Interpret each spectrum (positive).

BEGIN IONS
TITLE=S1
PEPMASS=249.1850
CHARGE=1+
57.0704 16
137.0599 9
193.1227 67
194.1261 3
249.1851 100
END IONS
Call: [M+H]+ of C16H24O2, probably 3',5'-Bis(tert-butyl)-4'-hydroxyacetophenone, CC(=O)c1cc(C(C)(C)C)c(O)c(C(C)(C)C)c1. tR 4.4 min.
Structure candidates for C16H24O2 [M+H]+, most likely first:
3',5'-Bis(tert-butyl)-4'-hydroxyacetophenone, CC(=O)c1cc(C(C)(C)C)c(O)c(C(C)(C)C)c1, p=0.76
1-(3,5-ditert-butyl-2-hydroxyphenyl)ethanone, CC(=O)c1cc(C(C)(C)C)cc(C(C)(C)C)c1O, p=0.03
7-tert-butyl-2,2,8-trimethyl-3,4-dihydrochromen-6-ol, Cc1c2c(cc(O)c1C(C)(C)C)CCC(C)(C)O2, p=0.03
something else, p=0.18
Peak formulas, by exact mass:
249.1851: precursor
193.1227: C12H17O2+ (piece *c1cc(C(C)=O)cc(C(C)(C)C)c1O)
137.0599: C8H9O2+ loss of C8H16
57.0704: C4H9+ (piece *C(C)(C)C)

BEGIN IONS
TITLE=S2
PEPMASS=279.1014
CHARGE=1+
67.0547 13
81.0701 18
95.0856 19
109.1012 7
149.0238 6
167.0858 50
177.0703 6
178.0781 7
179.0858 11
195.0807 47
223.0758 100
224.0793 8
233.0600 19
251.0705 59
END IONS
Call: Ion C18H15O3+, likely [M+H]+ of C18H14O3; structure open. tR 4.4 min.
Structure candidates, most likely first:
2-ethoxy-3-phenylnaphthalene-1,4-dione, CCOC1=C(c2ccccc2)C(=O)c2ccccc2C1=O as [M+H]+, p=0.49
2-ethoxy-6-phenylnaphthalene-1,4-dione, CCOC1=CC(=O)c2cc(-c3ccccc3)ccc2C1=O as [M+H]+, p=0.07
ethyl 2-[3-(2-hydroxyphenyl)prop-2-enoyl]benzoate, CCOC(=O)c1ccccc1C(=O)C=Cc1ccccc1O as [M+H-H2O]+, p=0.04
CCOC1=C(c2ccccc2)C(=O)C(=O)c2ccccc21 as [M+H]+ (in silico), p=0.03
something else, p=0.37
Peak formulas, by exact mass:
251.0705: C16H11O3+ loss of C2H4
233.0600: C16H9O2+ loss of C2H6O
223.0758: C15H11O2+ loss of C3H4O
195.0807: C14H11O+ loss of C4H4O2
179.0858: C14H11+ loss of C4H4O3
177.0703: C14H9+ loss of C4H6O3
167.0858: C13H11+ loss of C5H4O3
149.0238: C8H5O3+ loss of C10H10
81.0701: C6H9+ loss of C12H6O3
67.0547: C5H7+

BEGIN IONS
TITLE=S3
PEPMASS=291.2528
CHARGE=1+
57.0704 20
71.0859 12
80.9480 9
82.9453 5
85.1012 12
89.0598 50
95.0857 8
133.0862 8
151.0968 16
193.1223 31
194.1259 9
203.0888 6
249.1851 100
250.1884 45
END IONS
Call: The ion is C16H35O4+. Much of the strong signal is not assigned to this ion. tR 4.4 min.

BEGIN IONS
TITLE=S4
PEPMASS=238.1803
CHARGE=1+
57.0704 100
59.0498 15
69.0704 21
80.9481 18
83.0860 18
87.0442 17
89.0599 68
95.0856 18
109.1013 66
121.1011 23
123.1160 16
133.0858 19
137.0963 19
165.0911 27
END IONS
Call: Ion C14H24NO2+, likely [M+NH4]+ of C14H20O2; structure open. tR 4.3 min.
Peak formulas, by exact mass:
165.0911: C10H13O2+ loss of C4H11N
137.0963: C9H13O+ loss of C5H11NO
121.1011: C9H13+ loss of C5H11NO2
109.1013: C8H13+ loss of C6H11NO2
95.0856: C7H11+ loss of C7H13NO2
87.0442: C4H7O2+ loss of C10H17N
83.0860: C6H11+ loss of C8H13NO2
69.0704: C5H9+ loss of C9H15NO2
59.0498: C3H7O+ loss of C11H17NO
57.0704: C4H9+ loss of C10H15NO2

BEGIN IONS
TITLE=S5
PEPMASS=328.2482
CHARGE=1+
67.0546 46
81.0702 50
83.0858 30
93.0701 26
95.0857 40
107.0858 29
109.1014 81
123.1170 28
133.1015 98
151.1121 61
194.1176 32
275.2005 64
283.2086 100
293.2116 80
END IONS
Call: Ion C18H34NO4+, likely [M+NH4]+ of C18H30O4; structure open. tR 4.3 min.
Peak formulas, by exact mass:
293.2116: C18H29O3+ loss of H2O + NH3
275.2005: C18H27O2+ loss of 2 H2O + NH3
151.1121: C10H15O+ loss of C8H19NO3
133.1015: C10H13+ loss of C8H21NO4
123.1170: C9H15+
109.1014: C8H13+
107.0858: C8H11+
95.0857: C7H11+
93.0701: C7H9+
83.0858: C6H11+
81.0702: C6H9+
67.0546: C5H7+

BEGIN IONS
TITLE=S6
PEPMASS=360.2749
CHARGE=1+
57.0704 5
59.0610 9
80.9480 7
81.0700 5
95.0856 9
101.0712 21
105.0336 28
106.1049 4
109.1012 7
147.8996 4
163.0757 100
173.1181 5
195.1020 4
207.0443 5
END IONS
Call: Best ion formula, uncertain: C19H38NO5+. tR 4.4 min.
Structure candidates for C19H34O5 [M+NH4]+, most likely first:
[2-(hydroxymethyl)-5-oxooxolan-3-yl] tetradecanoate, CCCCCCCCCCCCCC(=O)OC1CC(=O)OC1CO, p=0.12
bis(2-methylpropyl) 2-cyclohexyl-3-methoxybutanedioate, COC(C(=O)OCC(C)C)C(C(=O)OCC(C)C)C1CCCCC1, p=0.04
something else, p=0.84
Peak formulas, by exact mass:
195.1020: C11H15O3+ loss of C8H23NO2
173.1181: C9H17O3+ loss of C10H21NO2
163.0757: C10H11O2+ loss of C9H27NO3
109.1012: C8H13+
105.0336: C7H5O+
95.0856: C7H11+
81.0700: C6H9+
57.0704: C4H9+

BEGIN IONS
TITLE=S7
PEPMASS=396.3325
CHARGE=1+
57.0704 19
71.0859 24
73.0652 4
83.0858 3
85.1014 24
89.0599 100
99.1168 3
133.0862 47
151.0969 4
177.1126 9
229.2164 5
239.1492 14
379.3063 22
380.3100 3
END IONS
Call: Tentatively 2-[2-[2-[2-(2-decoxyethoxy)ethoxy]ethoxy]ethoxy]ethanol, CCCCCCCCCCOCCOCCOCCOCCOCCO or a related isomer (C20H42O6, [M+NH4]+). Likely class: Organooxygen compounds. tR 4.4 min.
Structure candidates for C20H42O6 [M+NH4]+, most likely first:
2-[2-[2-[2-(2-decoxyethoxy)ethoxy]ethoxy]ethoxy]ethanol, CCCCCCCCCCOCCOCCOCCOCCOCCO, p=0.53
CCCCC(C)CCCCOCCOCCOCCOCCOCCO, p=0.06
CCCCCCC(C)CCOCCOCCOCCOCCOCCO, p=0.05
CC(C)CCCCCCCOCCOCCOCCOCCOCCO, p=0.04
CCCCCC(C)CCCOCCOCCOCCOCCOCCO, p=0.04
something else, p=0.28
Peak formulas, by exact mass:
379.3063: C20H43O6+ loss of NH3
239.1492: C10H23O6+ loss of C10H23N
177.1126: C8H17O4+
133.0862: C6H13O3+
89.0599: C4H9O2+
85.1014: C6H13+
71.0859: C5H11+
57.0704: C4H9+

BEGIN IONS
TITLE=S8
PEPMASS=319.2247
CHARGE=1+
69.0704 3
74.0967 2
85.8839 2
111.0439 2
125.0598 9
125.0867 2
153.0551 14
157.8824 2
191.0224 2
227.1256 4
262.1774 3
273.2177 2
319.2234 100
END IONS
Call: The ion is C18H32NaO3+. This ion alone may not settle the call. tR 4.3 min.

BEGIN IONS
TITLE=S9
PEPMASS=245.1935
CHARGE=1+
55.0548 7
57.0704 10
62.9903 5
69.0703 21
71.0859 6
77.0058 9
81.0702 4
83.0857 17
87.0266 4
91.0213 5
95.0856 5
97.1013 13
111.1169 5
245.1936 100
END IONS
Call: Ion C14H29OS+, likely [M+H]+ of C14H28OS; structure open. tR 4.3 min.
Peak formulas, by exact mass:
245.1936: precursor
111.1169: C8H15+ loss of C6H14OS
97.1013: C7H13+ loss of C7H16OS
95.0856: C7H11+ loss of C7H18OS
91.0213: C3H7OS+ loss of C11H22
87.0266: C4H7S+ loss of C10H22O
83.0857: C6H11+ loss of C8H18OS
81.0702: C6H9+ loss of C8H20OS
77.0058: C2H5OS+ loss of C12H24
71.0859: C5H11+ loss of C9H18OS
69.0703: C5H9+ loss of C9H20OS
62.9903: CH3OS+ loss of C13H26
57.0704: C4H9+ loss of C10H20OS
55.0548: C4H7+ loss of C10H22OS

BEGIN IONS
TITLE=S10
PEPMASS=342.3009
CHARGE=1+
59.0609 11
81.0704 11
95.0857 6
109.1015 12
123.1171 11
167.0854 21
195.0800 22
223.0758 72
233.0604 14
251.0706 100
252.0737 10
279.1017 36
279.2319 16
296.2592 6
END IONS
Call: Best ion formula, uncertain: C20H40NO3+. Much of the strong signal is not assigned to this ion. tR 4.3 min.

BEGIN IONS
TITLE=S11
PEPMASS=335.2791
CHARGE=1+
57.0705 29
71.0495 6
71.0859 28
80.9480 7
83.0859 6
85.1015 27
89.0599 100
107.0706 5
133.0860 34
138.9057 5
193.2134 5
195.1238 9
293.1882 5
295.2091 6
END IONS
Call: Tentatively 2-[2-[2-(2-decoxyethoxy)ethoxy]ethoxy]ethanol, CCCCCCCCCCOCCOCCOCCOCCO or a related isomer (C18H38O5, [M+H]+). Likely class: Organooxygen compounds. tR 4.4 min.
Structure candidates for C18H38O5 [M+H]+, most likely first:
2-[2-[2-(2-decoxyethoxy)ethoxy]ethoxy]ethanol, CCCCCCCCCCOCCOCCOCCOCCO, p=0.68
something else, p=0.32
Peak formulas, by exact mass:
195.1238: C8H19O5+ loss of C10H20
107.0706: C4H11O3+
85.1015: C6H13+
83.0859: C6H11+
71.0859: C5H11+
71.0495: C4H7O+
57.0705: C4H9+

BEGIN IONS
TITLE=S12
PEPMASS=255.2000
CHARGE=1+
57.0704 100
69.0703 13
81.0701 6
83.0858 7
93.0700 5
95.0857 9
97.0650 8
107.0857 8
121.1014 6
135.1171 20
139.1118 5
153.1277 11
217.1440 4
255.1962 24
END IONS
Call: Formula: undetermined. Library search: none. tR 4.3 min.

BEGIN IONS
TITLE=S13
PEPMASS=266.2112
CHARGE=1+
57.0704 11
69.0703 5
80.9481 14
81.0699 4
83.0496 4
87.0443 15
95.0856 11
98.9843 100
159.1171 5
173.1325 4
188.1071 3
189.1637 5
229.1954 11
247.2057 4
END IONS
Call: Small ions: 95.0856 C7H11+, 87.0443 C4H7O2+, 57.0704 C4H9+. Formula: undetermined. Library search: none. tR 4.3 min.

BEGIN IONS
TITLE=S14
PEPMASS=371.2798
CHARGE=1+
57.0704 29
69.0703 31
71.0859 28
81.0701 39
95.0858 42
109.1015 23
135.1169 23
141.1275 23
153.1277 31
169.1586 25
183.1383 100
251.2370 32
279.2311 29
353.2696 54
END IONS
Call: Tentatively the lipid MG 18:2;O (C21H38O5, [M+H]+). tR 4.4 min.
Peak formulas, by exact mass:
353.2696: C21H37O4+ loss of H2O
279.2311: C18H31O2+ loss of C3H8O3
251.2370: C17H31O+ loss of C4H8O4
183.1383: C11H19O2+ loss of C10H20O3
169.1586: C11H21O+
153.1277: C10H17O+
141.1275: C9H17O+
135.1169: C10H15+
109.1015: C8H13+
95.0858: C7H11+
81.0701: C6H9+
71.0859: C5H11+
69.0703: C5H9+
57.0704: C4H9+

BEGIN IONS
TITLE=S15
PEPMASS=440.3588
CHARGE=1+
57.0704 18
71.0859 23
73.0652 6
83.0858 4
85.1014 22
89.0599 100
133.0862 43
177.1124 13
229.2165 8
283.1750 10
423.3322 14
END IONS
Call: Tentatively CCCCCCCCCCOCCOCCOCCOCCOCCOCCO or a related isomer (C22H46O7, [M+NH4]+). Likely class: Organooxygen compounds. tR 4.4 min.
Structure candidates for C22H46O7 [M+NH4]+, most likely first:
CCCCCCCCCCOCCOCCOCCOCCOCCOCCO, p=0.64
CC(C)CCCCCCCOCCOCCOCCOCCOCCOCCO, p=0.06
something else, p=0.30
Peak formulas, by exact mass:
423.3322: C22H47O7+ loss of NH3
283.1750: C12H27O7+ loss of C10H23N
229.2165: C14H29O2+
177.1124: C8H17O4+
133.0862: C6H13O3+
89.0599: C4H9O2+
85.1014: C6H13+
73.0652: C4H9O+
71.0859: C5H11+
57.0704: C4H9+

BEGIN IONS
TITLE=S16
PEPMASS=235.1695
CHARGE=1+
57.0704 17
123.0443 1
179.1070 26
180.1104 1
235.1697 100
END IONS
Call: [M+H]+ of C15H22O2, probably 3,5-Ditert-butyl-4-hydroxybenzaldehyde, CC(C)(C)c1cc(C=O)cc(C(C)(C)C)c1O. tR 4.4 min.
Structure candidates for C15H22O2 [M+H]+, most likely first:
3,5-Ditert-butyl-4-hydroxybenzaldehyde, CC(C)(C)c1cc(C=O)cc(C(C)(C)C)c1O, p=0.88
3,5-Di-tert-butylsalicylaldehyde, CC(C)(C)c1cc(C=O)c(O)c(C(C)(C)C)c1, p=0.06
something else, p=0.06
Peak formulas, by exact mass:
235.1697: precursor
179.1070: C11H15O2+ (piece *c1cc(C=O)cc(C(C)(C)C)c1O)
123.0443: C7H7O2+ loss of C8H16
57.0704: C4H9+ (piece *C(C)(C)C)

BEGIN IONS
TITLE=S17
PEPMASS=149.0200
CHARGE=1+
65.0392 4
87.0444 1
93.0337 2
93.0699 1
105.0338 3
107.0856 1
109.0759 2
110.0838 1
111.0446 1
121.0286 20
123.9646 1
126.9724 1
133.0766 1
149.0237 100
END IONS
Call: Small ions: 93.0337 C6H5O+, 65.0392 C5H5+. Formula: undetermined. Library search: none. tR 4.2 min.

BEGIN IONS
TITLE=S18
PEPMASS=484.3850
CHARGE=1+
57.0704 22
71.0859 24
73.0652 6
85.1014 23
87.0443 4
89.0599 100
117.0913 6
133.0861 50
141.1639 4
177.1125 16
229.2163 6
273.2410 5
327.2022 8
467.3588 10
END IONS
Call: Tentatively CCCCCCCCCCOCCOCCOCCOCCOCCOCCOCCO or a related isomer (C24H50O8, [M+NH4]+). Likely class: Organooxygen compounds. tR 4.4 min.
Structure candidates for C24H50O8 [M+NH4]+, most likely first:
CCCCCCCCCCOCCOCCOCCOCCOCCOCCOCCO, p=0.68
something else, p=0.32
Peak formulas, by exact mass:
467.3588: C24H51O8+ loss of NH3
327.2022: C14H31O8+ loss of C10H23N
229.2163: C14H29O2+
177.1125: C8H17O4+
141.1639: C10H21+
133.0861: C6H13O3+
117.0913: C6H13O2+
89.0599: C4H9O2+
87.0443: C4H7O2+
85.1014: C6H13+
73.0652: C4H9O+
71.0859: C5H11+
57.0704: C4H9+

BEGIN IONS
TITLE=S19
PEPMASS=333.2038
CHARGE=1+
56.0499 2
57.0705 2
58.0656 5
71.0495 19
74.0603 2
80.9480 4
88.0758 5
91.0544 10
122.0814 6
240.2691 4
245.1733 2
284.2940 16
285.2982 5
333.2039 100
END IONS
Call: Best ion formula, uncertain: C18H30NaO4+. A better scan would help confirm this. tR 4.3 min.

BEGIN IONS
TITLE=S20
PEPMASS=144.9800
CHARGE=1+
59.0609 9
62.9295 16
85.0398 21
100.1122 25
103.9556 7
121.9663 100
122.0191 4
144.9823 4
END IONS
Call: Formula: undetermined. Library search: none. tR 4.4 min.

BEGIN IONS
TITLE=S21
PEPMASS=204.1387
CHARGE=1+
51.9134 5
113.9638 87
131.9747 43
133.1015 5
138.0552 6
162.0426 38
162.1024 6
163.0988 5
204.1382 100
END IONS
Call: The ion is C13H18NO+. A better scan would help confirm this. Much of the strong signal is not assigned to this ion. tR 4.4 min.

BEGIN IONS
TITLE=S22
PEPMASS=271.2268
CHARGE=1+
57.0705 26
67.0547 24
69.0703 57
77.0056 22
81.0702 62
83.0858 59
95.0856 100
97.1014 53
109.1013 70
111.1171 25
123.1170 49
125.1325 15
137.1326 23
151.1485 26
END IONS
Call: Ion C16H31O3+, likely [M+H]+ of C16H30O3; structure open. tR 4.3 min.
Peak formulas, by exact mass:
151.1485: C11H19+ loss of C5H12O3
137.1326: C10H17+ loss of C6H14O3
125.1325: C9H17+ loss of C7H14O3
123.1170: C9H15+ loss of C7H16O3
111.1171: C8H15+ loss of C8H16O3
109.1013: C8H13+ loss of C8H18O3
97.1014: C7H13+ loss of C9H18O3
95.0856: C7H11+ loss of C9H20O3
83.0858: C6H11+ loss of C10H20O3
81.0702: C6H9+ loss of C10H22O3
69.0703: C5H9+
67.0547: C5H7+
57.0705: C4H9+

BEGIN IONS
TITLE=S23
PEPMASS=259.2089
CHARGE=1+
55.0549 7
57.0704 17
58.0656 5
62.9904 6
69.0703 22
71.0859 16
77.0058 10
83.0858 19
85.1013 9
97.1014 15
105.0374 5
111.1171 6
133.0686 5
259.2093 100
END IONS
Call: Best ion formula, uncertain: C15H31OS+. tR 4.4 min.
Structure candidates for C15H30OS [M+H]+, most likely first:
1-sulfinylpentadecane, CCCCCCCCCCCCCCC=S=O, p=0.10
something else, p=0.90
Peak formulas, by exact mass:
259.2093: precursor
133.0686: C6H13OS+ loss of C9H18
111.1171: C8H15+ loss of C7H16OS
105.0374: C4H9OS+ loss of C11H22
97.1014: C7H13+ loss of C8H18OS
85.1013: C6H13+ loss of C9H18OS
83.0858: C6H11+ loss of C9H20OS
77.0058: C2H5OS+ loss of C13H26
71.0859: C5H11+ loss of C10H20OS
69.0703: C5H9+ loss of C10H22OS
62.9904: CH3OS+ loss of C14H28
57.0704: C4H9+
55.0549: C4H7+

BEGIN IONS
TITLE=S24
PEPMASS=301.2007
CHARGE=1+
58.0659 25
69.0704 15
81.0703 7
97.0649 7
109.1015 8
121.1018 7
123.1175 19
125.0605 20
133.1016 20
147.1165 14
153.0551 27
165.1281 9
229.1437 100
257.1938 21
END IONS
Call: Best ion formula, uncertain: C16H29O5+. This ion alone may not settle the call. tR 4.3 min.
Peak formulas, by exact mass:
229.1437: C12H21O4+ loss of C4H8O
165.1281: C11H17O+ loss of C5H12O4
153.0551: C8H9O3+ loss of C8H20O2
147.1165: C11H15+ loss of C5H14O5
133.1016: C10H13+ loss of C6H16O5
125.0605: C7H9O2+ loss of C9H20O3
123.1175: C9H15+ loss of C7H14O5
121.1018: C9H13+ loss of C7H16O5
109.1015: C8H13+ loss of C8H16O5
97.0649: C6H9O+
81.0703: C6H9+
69.0704: C5H9+

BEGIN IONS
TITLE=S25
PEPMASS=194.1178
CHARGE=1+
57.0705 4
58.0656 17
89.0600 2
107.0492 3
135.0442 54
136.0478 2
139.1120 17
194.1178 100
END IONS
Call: Ion C11H16NO2+, likely [M]+ of C11H16NO2; structure open. tR 4.3 min.
Structure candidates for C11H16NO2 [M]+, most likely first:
(4-carboxyphenyl)methyl-trimethylazanium, C[N+](C)(C)Cc1ccc(C(=O)O)cc1, p=0.57
(3-carboxyphenyl)methyl-trimethylazanium, C[N+](C)(C)Cc1cccc(C(=O)O)c1, p=0.06
something else, p=0.37
Peak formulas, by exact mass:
194.1178: precursor
139.1120: C9H15O+ loss of C2HNO
135.0442: C8H7O2+ loss of C3H9N
107.0492: C7H7O+ loss of C4H9NO
58.0656: C3H8N+ loss of C8H8O2
57.0705: C4H9+ loss of C7H7NO2

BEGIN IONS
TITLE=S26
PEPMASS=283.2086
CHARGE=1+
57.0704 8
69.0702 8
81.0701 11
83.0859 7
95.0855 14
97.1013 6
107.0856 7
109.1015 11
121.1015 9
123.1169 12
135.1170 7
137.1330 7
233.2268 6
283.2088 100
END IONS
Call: Best ion formula, uncertain: C17H31OS+. tR 4.4 min.
Peak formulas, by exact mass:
283.2088: precursor
233.2268: C17H29+ loss of H2OS
137.1330: C10H17+ loss of C7H14OS
135.1170: C10H15+ loss of C7H16OS
123.1169: C9H15+ loss of C8H16OS
121.1015: C9H13+ loss of C8H18OS
109.1015: C8H13+ loss of C9H18OS
107.0856: C8H11+ loss of C9H20OS
97.1013: C7H13+ loss of C10H18OS
95.0855: C7H11+ loss of C10H20OS
83.0859: C6H11+
81.0701: C6H9+
69.0702: C5H9+
57.0704: C4H9+

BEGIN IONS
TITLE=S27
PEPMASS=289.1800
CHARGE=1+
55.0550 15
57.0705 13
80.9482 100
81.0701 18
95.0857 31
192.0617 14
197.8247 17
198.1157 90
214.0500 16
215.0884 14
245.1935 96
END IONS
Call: Neutral losses: C3H9NO2 to 198.1157. Small ions: 95.0857 C7H11+, 81.0701 C6H9+, 57.0705 C4H9+, 55.0550 C4H7+. Formula: undetermined. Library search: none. tR 4.4 min.

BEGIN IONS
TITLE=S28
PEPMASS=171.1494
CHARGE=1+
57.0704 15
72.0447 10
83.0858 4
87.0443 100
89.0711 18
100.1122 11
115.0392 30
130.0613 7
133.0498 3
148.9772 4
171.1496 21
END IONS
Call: Ion C9H19N2O+, likely [M+H]+ of C9H18N2O; structure open. Much of the strong signal is not assigned to this ion. tR 4.4 min.

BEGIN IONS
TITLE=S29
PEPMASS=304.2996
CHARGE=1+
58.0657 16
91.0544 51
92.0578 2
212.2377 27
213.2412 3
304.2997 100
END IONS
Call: Likely Benzododecinium, CCCCCCCCCCCC[N+](C)(C)Cc1ccccc1 or a close isomer (C21H38N, [M]+). Likely class: Benzene and substituted derivatives. tR 4.3 min.
Structure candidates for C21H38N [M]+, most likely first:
Benzododecinium, CCCCCCCCCCCC[N+](C)(C)Cc1ccccc1, p=0.70
something else, p=0.30
Peak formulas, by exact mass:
304.2997: precursor
212.2377: C14H30N+ loss of C7H8
91.0544: C7H7+
58.0657: C3H8N+

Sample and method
Source given for the study: environmental samples
MS platform: Q Exactive
Preparation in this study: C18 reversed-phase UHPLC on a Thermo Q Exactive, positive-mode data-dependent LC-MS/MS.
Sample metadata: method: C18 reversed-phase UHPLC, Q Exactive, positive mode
Project: EMP 500 Metabolomics
